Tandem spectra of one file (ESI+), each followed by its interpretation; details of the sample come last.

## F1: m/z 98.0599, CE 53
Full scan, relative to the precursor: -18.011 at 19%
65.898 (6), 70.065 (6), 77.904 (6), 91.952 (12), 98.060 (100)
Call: Tentative composition C5H8NO+. Eluted at 1831 s.

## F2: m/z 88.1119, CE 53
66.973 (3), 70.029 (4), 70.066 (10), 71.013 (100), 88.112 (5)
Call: Tentative composition C5H14N+. Much of the strong signal is not assigned to this ion. The spectrum may be mixed. Eluted at 1828 s.

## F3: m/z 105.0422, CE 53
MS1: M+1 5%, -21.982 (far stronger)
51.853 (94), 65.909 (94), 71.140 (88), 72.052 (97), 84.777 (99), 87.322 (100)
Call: Ion formula C4H6N2Na+; adduct and structure open. Another ion of the same compound would help confirm this. Much of the strong signal is not assigned to this ion. Eluted at 1831 s.

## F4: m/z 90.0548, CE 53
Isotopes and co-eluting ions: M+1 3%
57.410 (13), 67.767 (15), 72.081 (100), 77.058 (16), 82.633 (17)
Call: Ion formula C3H8NO2+; adduct and structure open. A better scan would help confirm this. Much of the strong signal is not assigned to this ion. Eluted at 1824 s.

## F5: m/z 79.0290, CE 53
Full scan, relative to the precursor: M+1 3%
52.019 (100, C3H2N+ loss of HCN), 67.273 (14), 67.882 (15)
Call: Tentative composition C4H3N2+. Eluted at 1828 s.

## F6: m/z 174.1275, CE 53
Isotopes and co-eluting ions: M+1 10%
91.054 (100, C7H7+ loss of C5H9N), 130.065 (57, C9H8N+ loss of C3H8), 143.958 (60), 174.129 (90, precursor)
Call: Ion C12H16N+, likely [M+H]+ of C12H15N; structure open. Eluted at 1825 s.
Structure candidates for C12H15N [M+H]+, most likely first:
- 34% C#CCNC(C)Cc1ccccc1
- 66% not listed

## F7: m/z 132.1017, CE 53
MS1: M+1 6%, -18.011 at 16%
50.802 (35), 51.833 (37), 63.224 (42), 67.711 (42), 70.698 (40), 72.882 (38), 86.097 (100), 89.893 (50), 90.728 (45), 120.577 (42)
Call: Ion C6H14NO2+, likely [M+H]+ of C6H13NO2; structure open. Much of the strong signal is not assigned to this ion. Eluted at 1824 s.

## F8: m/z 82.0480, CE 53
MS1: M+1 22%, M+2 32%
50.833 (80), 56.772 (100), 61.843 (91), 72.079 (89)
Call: Ion formula C4H5N2+; adduct and structure open. The selected precursor is its M+1 isotope peak. Eluted at 1821 s.

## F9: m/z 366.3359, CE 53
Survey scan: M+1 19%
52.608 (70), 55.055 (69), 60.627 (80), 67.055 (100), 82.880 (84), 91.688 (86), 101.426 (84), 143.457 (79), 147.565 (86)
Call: Ion formula C23H44NO2+; adduct and structure open. Much of the strong signal is not assigned to this ion. Eluted at 1825 s.

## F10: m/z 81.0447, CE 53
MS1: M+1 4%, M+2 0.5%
53.998 (20), 54.034 (100, C3H4N+ loss of HCN), 54.963 (6), 58.056 (6), 81.045 (43, precursor)
Call: Ion C4H5N2+, likely [M+H]+ of C4H4N2; structure open. Eluted at 1824 s.
Structure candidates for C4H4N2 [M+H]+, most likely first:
- 8% Pyridazine, c1ccnnc1
- 8% Pyrimidine, c1cncnc1
- 5% Pyrazine, c1cnccn1
- 79% not listed

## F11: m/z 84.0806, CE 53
56.050 (100, C3H6N+ loss of C2H4), 79.878 (31), 84.081 (38, precursor)
Call: Ion formula C5H10N+; adduct and structure open. A better scan would help confirm this. The spectrum may be mixed. Eluted at 1831 s.
Structure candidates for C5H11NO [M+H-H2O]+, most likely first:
- 16% N-Butylformamide, CCCCNC=O
- 3% Diethylformamide, CCN(C=O)CC
- 81% not listed

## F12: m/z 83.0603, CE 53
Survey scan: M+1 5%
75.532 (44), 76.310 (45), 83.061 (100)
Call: Ion formula C4H7N2+; adduct and structure open. A better scan would help confirm this. Eluted at 1820 s.

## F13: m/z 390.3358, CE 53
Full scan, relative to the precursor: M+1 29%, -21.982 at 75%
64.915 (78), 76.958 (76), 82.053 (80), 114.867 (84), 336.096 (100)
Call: Ion formula C25H44NO2+; adduct and structure open. A better scan would help confirm this. Much of the strong signal is not assigned to this ion. Eluted at 1821 s.

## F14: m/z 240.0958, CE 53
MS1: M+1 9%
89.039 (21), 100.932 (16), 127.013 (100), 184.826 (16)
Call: Ion formula C13H17ClNO+; adduct and structure open. The selected precursor is its M+2 isotope peak. Eluted at 1824 s.

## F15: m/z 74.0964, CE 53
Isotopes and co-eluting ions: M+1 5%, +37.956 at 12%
58.066 (21, C3H8N+ loss of CH4), 59.073 (13), 63.862 (5), 64.997 (4), 69.430 (6), 74.097 (100, precursor)
Call: Ion formula C4H12N+; adduct and structure open. Likely class: Organonitrogen compounds. Eluted at 1824 s.
Structure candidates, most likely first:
- 30% Tetramethylammonium, C[N+](C)(C)C as [M]+
- 21% N,N-Dimethylethylamine, CCN(C)C as [M+H]+
- 49% not listed

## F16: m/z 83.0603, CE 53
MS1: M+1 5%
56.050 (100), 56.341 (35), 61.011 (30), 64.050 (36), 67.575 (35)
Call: Ion C4H7N2+, likely [M+H]+ of C4H6N2; structure open. Much of the strong signal is not assigned to this ion. Eluted at 1827 s.

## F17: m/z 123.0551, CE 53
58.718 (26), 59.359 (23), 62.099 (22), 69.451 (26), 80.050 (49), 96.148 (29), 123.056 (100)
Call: Ion formula C6H7N2O+; adduct and structure open. A better scan would help confirm this. The spectrum may be mixed. Eluted at 1825 s.

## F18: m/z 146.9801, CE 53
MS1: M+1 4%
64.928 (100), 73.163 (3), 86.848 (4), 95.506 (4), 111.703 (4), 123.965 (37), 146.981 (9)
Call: Reads as inorganic or metal-containing ion. Eluted at 1831 s.

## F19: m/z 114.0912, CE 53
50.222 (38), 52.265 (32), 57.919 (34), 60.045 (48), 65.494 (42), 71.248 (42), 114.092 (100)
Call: Tentative composition C6H12NO+. A better scan would help confirm this. Much of the strong signal is not assigned to this ion. Eluted at 1828 s.

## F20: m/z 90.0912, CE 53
59.028 (16), 65.921 (15), 72.081 (100, C4H10N+ loss of H2O), 76.887 (16), 90.092 (30, precursor)
Call: Ion C4H12NO+, likely [M+H]+ of C4H11NO; structure open. The spectrum may be mixed. Eluted at 1821 s.
Structure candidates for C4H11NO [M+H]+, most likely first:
- 41% Dimethylethanolamine, CN(C)CCO
- 12% 2-(ethylamino)ethanol, CCNCCO
- 8% 1-hydroxypropan-2-yl(methanidyl)azanium, [CH2-][NH2+]C(C)CO
- 39% not listed

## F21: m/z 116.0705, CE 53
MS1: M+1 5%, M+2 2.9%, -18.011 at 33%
58.066 (9, C3H8N+ loss of C2H2O2), 70.065 (100, C4H8N+ loss of CH2O2), 71.013 (45, C3H3O2+ loss of C2H7N), 88.040 (23, C3H6NO2+ loss of C2H4), 116.071 (26, precursor)
Call: Tentatively Proline, O=C(O)C1CCCN1 (C5H9NO2, [M+H]+). Likely class: Carboxylic acids and derivatives. Eluted at 1820 s.
Structure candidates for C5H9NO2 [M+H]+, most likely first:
- 59% Proline, O=C(O)C1CCCN1
- 41% not listed

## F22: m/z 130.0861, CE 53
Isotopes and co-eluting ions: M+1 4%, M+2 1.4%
70.023 (41), 84.081 (100, C5H10N+ loss of CH2O2), 88.040 (57, C3H6NO2+ loss of C3H6)
Call: Ion C6H12NO2+, likely [M+H]+ of C6H11NO2; structure open. Likely class: Carboxylic acids and derivatives. Eluted at 1821 s.
Structure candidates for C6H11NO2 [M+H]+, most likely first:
- 10% Pipecolic acid, O=C(O)C1CCCCN1
- 90% not listed

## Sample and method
Sample origin: Rattus norvegicus
Mass spectrometer: Thermo Q Exactive Orbitrap
Material: serum
Health: control (group housed)
Dose: 15 mg/kg/day
Time: 3 weeks treatment
Treatment: fluoxetine
Sample: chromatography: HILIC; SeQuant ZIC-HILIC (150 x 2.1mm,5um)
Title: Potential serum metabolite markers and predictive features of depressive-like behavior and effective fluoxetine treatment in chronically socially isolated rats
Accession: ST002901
